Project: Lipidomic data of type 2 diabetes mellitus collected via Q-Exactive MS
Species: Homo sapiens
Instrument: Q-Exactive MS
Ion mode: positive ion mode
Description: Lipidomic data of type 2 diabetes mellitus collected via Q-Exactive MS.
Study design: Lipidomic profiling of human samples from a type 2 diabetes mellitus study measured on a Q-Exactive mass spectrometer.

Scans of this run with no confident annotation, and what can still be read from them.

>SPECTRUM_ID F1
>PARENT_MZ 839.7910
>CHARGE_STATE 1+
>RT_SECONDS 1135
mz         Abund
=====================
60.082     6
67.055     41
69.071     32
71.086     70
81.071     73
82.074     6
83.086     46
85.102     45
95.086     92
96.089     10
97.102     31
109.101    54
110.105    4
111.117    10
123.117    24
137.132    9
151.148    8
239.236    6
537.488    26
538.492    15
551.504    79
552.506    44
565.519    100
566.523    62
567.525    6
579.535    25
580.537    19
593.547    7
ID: Ion formula C52H104NO6+; adduct and structure open. What was isolated is the M+1 isotope of that ion.

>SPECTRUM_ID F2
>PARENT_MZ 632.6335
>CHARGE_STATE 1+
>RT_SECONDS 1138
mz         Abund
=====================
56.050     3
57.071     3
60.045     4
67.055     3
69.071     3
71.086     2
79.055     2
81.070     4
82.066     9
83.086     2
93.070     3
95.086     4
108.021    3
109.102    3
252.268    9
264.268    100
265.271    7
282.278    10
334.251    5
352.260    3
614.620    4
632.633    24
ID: Ion formula C42H82NO2+; adduct and structure open.

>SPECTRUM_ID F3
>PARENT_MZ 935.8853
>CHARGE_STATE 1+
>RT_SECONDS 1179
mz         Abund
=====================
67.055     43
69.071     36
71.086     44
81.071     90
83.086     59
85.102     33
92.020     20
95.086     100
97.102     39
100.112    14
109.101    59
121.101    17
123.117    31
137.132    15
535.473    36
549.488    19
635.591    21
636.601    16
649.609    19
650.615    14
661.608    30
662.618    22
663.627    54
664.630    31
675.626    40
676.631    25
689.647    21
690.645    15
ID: Best ion formula, uncertain: C59H116NO6+.

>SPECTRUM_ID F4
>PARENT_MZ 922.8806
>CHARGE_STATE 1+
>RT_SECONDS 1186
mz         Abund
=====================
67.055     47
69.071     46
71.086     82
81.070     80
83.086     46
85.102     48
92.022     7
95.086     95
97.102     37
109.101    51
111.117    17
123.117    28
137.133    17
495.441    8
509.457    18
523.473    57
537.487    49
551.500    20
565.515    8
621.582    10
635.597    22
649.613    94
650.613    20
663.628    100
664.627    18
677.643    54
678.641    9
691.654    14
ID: Ion formula C58H116NO6+; adduct and structure open.
Peaks: 67.055 = C5H7+ | 69.071 = C5H9+ | 71.086 = C5H11+ | 81.070 = C6H9+ | 83.086 = C6H11+ | 85.102 = C6H13+ | 95.086 = C7H11+ | 97.102 = C7H13+ | 109.101 = C8H13+ | 111.117 = C8H15+ | 123.117 = C9H15+ | 137.133 = C10H17+ | 509.457 = C32H61O4+ | 523.473 = C33H63O4+ | 621.582 = C40H77O4+ | 635.597 = C41H79O4+ | 649.613 = C42H81O4+ | 650.613 = C41H80NO4+ | 664.627 = C42H82NO4+ | 678.641 = C43H84NO4+

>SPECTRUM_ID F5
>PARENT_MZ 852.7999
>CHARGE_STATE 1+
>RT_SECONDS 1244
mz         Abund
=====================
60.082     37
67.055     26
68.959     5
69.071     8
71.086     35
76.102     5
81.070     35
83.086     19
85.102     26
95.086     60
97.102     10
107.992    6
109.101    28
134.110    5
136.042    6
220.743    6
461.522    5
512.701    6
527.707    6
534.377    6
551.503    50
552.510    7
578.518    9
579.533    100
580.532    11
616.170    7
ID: Best ion formula, uncertain: C53H106NO6+.
Peaks: 67.055 = C5H7+ | 69.071 = C5H9+ | 71.086 = C5H11+ | 81.070 = C6H9+ | 83.086 = C6H11+ | 85.102 = C6H13+ | 95.086 = C7H11+ | 97.102 = C7H13+ | 109.101 = C8H13+ | 551.503 = C35H67O4+ | 580.532 = C36H70NO4+
